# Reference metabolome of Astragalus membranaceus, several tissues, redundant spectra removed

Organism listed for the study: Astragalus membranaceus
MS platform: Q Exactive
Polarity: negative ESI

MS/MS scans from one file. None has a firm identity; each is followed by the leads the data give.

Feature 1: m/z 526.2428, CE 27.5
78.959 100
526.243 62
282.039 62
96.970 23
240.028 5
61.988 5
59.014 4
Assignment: Ranked ion formulas (unconfirmed): C22H41NO11P- (100% of fragment height). Top candidate: [M-H]- of C22H42NO11P. Assuming C22H41NO11P-: fragment formulas: 282.039 C8H13NO8P-, 240.028 C6H11NO7P-, 96.970 H2O4P-, 78.959 O3P-.

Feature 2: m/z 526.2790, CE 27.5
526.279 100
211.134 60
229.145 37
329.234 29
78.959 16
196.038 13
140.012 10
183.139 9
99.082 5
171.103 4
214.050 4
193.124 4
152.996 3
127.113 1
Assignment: Ranked ion formulas (unconfirmed): C23H45NO10P- (98% of fragment height). Top candidate: [M-H]- of C23H46NO10P. Assuming C23H45NO10P-: main product ions: 329.234 C18H33O5-, 229.145 C12H21O4-, 214.050 C5H13NO6P-, 211.134 C12H19O3-, 196.038 C5H11NO5P-, 193.124 C12H17O2-, 183.139 C11H19O2-, 171.103 C9H15O3-, 152.996 C3H6O5P-, 140.012 C2H7NO4P-, 99.082 C6H11O-, 78.959 O3P-.

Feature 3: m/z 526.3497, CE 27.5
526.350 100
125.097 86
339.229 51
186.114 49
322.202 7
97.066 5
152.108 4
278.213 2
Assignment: Tentative composition C27H48N3O7-. Confidence 0.73.
Assigned peaks: 97.066 C6H9O-; 125.097 C8H13O-; 152.108 C9H14NO-; 186.114 C9H16NO3-; 322.202 C18H28NO4-; 339.229 C18H31N2O4-; 526.350 C27H48N3O7- (precursor)

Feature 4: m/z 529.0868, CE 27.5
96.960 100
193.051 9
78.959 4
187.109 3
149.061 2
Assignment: Likely inorganic or metal-containing ion. Confidence 0.80.

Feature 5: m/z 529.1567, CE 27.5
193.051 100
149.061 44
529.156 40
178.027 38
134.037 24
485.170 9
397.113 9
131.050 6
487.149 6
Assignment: Tentatively COc1cc(C=CC(=O)OC2CC(O)(C(=O)O)CC(O)C2O)ccc1OC1OC(CO)C(O)C(O)C1O or a related isomer (C23H30O14, [M-H]-). Confidence 0.52.
Assigned peaks: 131.050 C9H7O-; 134.037 C8H6O2-•; 149.061 C9H9O2-; 178.027 C9H6O4-•; 193.051 C10H9O4-; 529.156 C23H29O14- (precursor)
Ranked candidates for C23H30O14 [M-H]-: COc1cc(C=CC(=O)OC2CC(O)(C(=O)O)CC(O)C2O)ccc1OC1OC(CO)C(O)C(O)C1O 18%; COc1cc(C=CC(=O)OC2C(O)CC(O)(C(=O)O)CC2O)ccc1OC1OC(CO)C(O)C(O)C1O (in silico) 3%; not listed 79%

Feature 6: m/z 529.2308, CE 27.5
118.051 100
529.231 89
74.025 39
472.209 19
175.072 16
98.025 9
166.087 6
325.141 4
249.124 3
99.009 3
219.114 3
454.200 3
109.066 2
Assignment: By mass alone: 118.051 C4H8NO3-, 98.025 C4H4NO2-, 74.025 C2H4NO2-. Ranked ion formulas (unconfirmed): C26H33N4O8- (98% of fragment height).

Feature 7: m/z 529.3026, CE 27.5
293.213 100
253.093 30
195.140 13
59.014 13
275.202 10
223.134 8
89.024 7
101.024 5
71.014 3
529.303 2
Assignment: Tentatively the lipid MGMG 18:3;O (C27H46O10, [M-H]-). Confidence 0.59.
Assigned peaks: 59.014 C2H3O2-; 89.024 C3H5O3-; 101.024 C4H5O3-; 195.140 C12H19O2-; 223.134 C13H19O3-; 253.093 C9H17O8-; 275.202 C18H27O2-; 293.213 C18H29O3-; 529.303 C27H45O10- (precursor)

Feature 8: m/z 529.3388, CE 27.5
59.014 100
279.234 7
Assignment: Ranked ion formulas (unconfirmed): C28H49O9- (70% of fragment height). Assuming C28H49O9-: main product ions: 279.234 C18H31O2-, 59.014 C2H3O2-.

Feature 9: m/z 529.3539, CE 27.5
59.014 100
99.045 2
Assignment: Likely formula C32H50O6 ([M-H]-, ion C32H49O6-). Confidence 0.72.
Assigned peaks: 59.014 C2H3O2-

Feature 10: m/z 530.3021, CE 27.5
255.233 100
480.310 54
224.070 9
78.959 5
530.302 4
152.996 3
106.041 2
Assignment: Probably LPC 16:0, C24H50NO7P, as [M+Cl]-. Confidence 0.85.
Assigned peaks: 255.233 C16H31O2-; 530.302 C24H50ClNO7P- (precursor)

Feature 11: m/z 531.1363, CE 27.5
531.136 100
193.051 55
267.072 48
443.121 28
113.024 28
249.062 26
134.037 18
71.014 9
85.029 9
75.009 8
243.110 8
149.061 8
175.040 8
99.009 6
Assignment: Likely formula C22H28O15 ([M-H]-, ion C22H27O15-). Confidence 0.78.
Assigned peaks: 71.014 C3H3O2-; 75.009 C2H3O3-; 85.029 C4H5O2-; 99.009 C4H3O3-; 113.024 C5H5O3-; 134.037 C8H6O2-•; 149.061 C9H9O2-; 175.040 C10H7O3-; 193.051 C10H9O4-; 249.062 C9H13O8-; 443.121 C19H23O12- loss of C3H4O3; 531.136 C22H27O15- (precursor)

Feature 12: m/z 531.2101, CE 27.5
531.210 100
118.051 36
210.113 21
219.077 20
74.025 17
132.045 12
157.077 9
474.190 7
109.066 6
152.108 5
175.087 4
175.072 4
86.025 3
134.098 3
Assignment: By mass alone: 157.077 C10H9N2-, 134.098 C9H12N-, 118.051 C4H8NO3-, 109.066 C7H9O-, 86.025 C3H4NO2-, 74.025 C2H4NO2-. Ranked ion formulas (unconfirmed): C25H31N4O9- (92% of fragment height).

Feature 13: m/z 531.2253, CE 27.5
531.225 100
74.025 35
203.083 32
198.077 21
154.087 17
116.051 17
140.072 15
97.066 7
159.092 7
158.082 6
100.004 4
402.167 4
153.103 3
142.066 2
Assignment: By mass alone: 154.087 C8H12NO2-, 142.066 C10H8N-, 140.072 C7H10NO2-, 116.051 C8H6N-, 100.004 C3H2NO3-, 97.066 C6H9O-, 74.025 C2H4NO2-. Ranked ion formulas (unconfirmed): C29H31N4O6- (88% of fragment height).

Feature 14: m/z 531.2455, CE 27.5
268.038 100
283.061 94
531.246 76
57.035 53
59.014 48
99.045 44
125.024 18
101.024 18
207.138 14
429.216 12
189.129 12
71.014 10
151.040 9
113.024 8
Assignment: Tentative composition C25H39O12-. Confidence 0.58.
Assigned peaks: 57.035 C3H5O-; 59.014 C2H3O2-; 71.014 C3H3O2-; 99.045 C5H7O2-; 101.024 C4H5O3-; 113.024 C5H5O3-; 125.024 C6H5O3-; 151.040 C8H7O3-; 189.129 C13H17O-; 207.138 C13H19O2-; 268.038 C15H8O5-•; 283.061 C16H11O5-; 531.246 C25H39O12- (precursor)

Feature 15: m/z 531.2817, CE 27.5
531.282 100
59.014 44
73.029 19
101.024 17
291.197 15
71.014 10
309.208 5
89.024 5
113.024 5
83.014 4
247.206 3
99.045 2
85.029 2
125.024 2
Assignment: Likely formula C26H44O11 ([M-H]-, ion C26H43O11-). Confidence 0.84.
Assigned peaks: 59.014 C2H3O2-; 71.014 C3H3O2-; 73.029 C3H5O2-; 83.014 C4H3O2-; 89.024 C3H5O3-; 99.045 C5H7O2-; 101.024 C4H5O3-; 113.024 C5H5O3-; 247.206 C17H27O-; 291.197 C18H27O3-; 309.208 C18H29O4-; 531.282 C26H43O11- (precursor)
